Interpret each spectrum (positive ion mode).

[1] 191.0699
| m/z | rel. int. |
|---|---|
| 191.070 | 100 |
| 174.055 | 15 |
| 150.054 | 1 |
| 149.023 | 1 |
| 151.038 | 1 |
Probably not a sample metabolite as such: calcium adduct ion, CaC5H15N2O3+. A better scan would help confirm this. It comes off at 8.8 min.

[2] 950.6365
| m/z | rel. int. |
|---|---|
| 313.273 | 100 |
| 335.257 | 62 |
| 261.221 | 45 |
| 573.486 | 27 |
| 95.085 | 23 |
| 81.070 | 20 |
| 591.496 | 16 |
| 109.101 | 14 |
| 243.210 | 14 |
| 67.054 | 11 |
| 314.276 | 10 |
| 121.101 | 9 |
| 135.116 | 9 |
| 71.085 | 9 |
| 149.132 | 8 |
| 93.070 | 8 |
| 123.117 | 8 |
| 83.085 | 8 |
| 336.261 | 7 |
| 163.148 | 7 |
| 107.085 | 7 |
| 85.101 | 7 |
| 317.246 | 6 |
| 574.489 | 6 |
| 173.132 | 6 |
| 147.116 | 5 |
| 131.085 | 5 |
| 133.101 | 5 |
Fragments with one fitting formula: 173.132 C13H17+, 163.148 C12H19+, 149.132 C11H17+, 147.116 C11H15+, 135.116 C10H15+, 123.117 C9H15+, 121.101 C9H13+, 109.101 C8H13+, 107.085 C8H11+, 95.085 C7H11+, 93.070 C7H9+, 85.101 C6H13+, 83.085 C6H11+, 81.070 C6H9+, 71.085 C5H11+, 67.054 C5H7+. It comes off at 8.8 min.

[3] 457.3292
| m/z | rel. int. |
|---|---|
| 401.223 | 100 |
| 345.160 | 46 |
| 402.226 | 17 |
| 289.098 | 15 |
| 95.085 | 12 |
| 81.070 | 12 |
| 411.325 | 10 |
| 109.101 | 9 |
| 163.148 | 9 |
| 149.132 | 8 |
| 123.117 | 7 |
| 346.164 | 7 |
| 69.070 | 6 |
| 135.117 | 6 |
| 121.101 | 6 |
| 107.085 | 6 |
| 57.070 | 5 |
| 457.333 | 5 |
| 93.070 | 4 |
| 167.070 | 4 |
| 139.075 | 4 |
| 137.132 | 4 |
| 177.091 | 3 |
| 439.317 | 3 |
Tentative composition C29H45O4+. Some main peaks are unassigned, so the spectrum may be mixed. It comes off at 8.8 min.

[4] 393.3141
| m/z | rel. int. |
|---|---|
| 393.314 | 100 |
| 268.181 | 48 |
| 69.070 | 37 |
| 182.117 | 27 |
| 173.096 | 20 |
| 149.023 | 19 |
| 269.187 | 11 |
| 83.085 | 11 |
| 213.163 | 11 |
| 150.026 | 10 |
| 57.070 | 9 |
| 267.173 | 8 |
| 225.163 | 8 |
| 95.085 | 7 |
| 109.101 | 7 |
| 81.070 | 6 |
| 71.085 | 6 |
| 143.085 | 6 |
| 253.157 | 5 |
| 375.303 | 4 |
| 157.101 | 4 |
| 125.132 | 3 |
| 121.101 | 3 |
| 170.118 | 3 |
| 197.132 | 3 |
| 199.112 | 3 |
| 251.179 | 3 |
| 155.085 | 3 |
[M+H]+ of C28H40O; best candidate, uncertain: Ergosta-4,6,8(14),22-tetraen-3-one, CC(C)C(C)C=CC(C)C1CCC2=C3C=CC4=CC(=O)CCC4(C)C3CCC21C. It comes off at 8.8 min.
Assigned peaks: m/z 57.070 C4H9+; m/z 69.070 C5H9+; m/z 71.085 C5H11+; m/z 81.070 C6H9+; m/z 83.085 C6H11+; m/z 95.085 C7H11+; m/z 109.101 C8H13+; m/z 121.101 C9H13+; m/z 125.132 C9H17+; m/z 143.085 C11H11+; m/z 155.085 C12H11+; m/z 157.101 C12H13+; m/z 173.096 C12H13O+; m/z 197.132 C15H17+; m/z 213.163 C16H21+; m/z 225.163 C17H21+; m/z 251.179 C19H23+; m/z 253.157 C18H21O+; m/z 267.173 C19H23O+; m/z 268.181 C19H24O+•; m/z 375.303 C28H39+ (loss of H2O); m/z 393.314 C28H41O+ precursor
Chance of each structure for C28H40O [M+H]+: Ergosta-4,6,8(14),22-tetraen-3-one, CC(C)C(C)C=CC(C)C1CCC2=C3C=CC4=CC(=O)CCC4(C)C3CCC21C: 0.63; something else: 0.37

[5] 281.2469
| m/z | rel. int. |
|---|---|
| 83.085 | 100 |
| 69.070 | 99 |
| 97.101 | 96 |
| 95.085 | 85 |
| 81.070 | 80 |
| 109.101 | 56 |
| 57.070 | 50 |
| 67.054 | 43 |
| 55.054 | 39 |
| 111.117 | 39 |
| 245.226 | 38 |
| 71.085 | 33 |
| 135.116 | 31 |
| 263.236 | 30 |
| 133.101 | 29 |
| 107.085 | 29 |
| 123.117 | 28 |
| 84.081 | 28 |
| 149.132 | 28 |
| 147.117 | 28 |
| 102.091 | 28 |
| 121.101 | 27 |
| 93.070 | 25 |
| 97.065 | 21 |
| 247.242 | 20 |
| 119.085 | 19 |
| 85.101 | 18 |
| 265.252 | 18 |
Neutral losses: H2O to 263.236, 2 H2O to 245.226. Fragments with one fitting formula: 149.132 C11H17+, 135.116 C10H15+, 123.117 C9H15+, 121.101 C9H13+, 111.117 C8H15+, 109.101 C8H13+, 107.085 C8H11+, 97.101 C7H13+, 97.065 C6H9O+, 95.085 C7H11+, 93.070 C7H9+, 85.101 C6H13+, 83.085 C6H11+, 81.070 C6H9+, 71.085 C5H11+, 69.070 C5H9+, 67.054 C5H7+, 57.070 C4H9+, 55.054 C4H7+. It comes off at 8.8 min.

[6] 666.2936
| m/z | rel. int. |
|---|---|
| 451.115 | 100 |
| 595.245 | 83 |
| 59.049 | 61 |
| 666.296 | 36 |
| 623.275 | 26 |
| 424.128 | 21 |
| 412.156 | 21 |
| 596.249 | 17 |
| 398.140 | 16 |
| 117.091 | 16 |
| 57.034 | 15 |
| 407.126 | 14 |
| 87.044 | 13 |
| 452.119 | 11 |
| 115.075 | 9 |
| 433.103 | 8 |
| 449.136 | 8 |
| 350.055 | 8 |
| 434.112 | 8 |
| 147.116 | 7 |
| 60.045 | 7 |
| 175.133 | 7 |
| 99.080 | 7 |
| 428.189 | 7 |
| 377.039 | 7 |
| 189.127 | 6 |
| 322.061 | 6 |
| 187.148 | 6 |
Fragments with one fitting formula: 147.116 C11H15+, 117.091 C6H13O2+, 115.075 C6H11O2+, 99.080 C6H11O+, 87.044 C4H7O2+, 60.045 C2H6NO+, 59.049 C3H7O+, 57.034 C3H5O+. It comes off at 8.8 min.

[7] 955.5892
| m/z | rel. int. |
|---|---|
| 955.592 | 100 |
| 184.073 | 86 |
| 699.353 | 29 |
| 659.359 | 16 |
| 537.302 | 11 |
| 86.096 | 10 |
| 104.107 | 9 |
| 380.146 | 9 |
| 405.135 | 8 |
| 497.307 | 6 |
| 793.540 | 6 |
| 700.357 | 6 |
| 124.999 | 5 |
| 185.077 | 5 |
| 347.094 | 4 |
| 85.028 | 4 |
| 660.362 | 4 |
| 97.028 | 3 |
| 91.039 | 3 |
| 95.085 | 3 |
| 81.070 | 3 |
Fragments with one fitting formula: 104.107 C5H14NO+, 86.096 C5H12N+. It comes off at 8.8 min.

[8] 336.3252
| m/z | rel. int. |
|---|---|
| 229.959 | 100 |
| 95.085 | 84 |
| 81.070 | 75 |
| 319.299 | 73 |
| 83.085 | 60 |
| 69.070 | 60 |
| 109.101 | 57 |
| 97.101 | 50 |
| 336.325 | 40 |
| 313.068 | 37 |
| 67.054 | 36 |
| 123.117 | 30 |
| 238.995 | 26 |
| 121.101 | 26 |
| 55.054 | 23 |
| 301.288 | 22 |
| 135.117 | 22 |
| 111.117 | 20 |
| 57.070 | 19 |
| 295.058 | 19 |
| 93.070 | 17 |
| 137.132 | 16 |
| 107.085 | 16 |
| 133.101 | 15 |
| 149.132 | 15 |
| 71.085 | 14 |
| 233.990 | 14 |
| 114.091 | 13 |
Ion formula C22H42NO+; adduct and structure open. It comes off at 8.8 min.
Assigned peaks: m/z 55.054 C4H7+; m/z 57.070 C4H9+; m/z 67.054 C5H7+; m/z 69.070 C5H9+; m/z 71.085 C5H11+; m/z 81.070 C6H9+; m/z 83.085 C6H11+; m/z 93.070 C7H9+; m/z 95.085 C7H11+; m/z 97.101 C7H13+; m/z 107.085 C8H11+; m/z 109.101 C8H13+; m/z 111.117 C8H15+; m/z 114.091 C6H12NO+; m/z 121.101 C9H13+; m/z 123.117 C9H15+; m/z 133.101 C10H13+; m/z 135.117 C10H15+; m/z 137.132 C10H17+; m/z 149.132 C11H17+; m/z 301.288 C22H37+ (loss of H2O + NH3); m/z 319.299 C22H39O+ (loss of NH3); m/z 336.325 C22H42NO+ precursor

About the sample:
Organism or sample type: Alternaria
Instrument: Q Exactive
Sample: method: C18 reverse phase, positive ESI, Q Exactive; time: 3 weeks; extract: ethyl acetate; material: fungal culture extract
Project: Chemical and Genetic Fungal Diversity
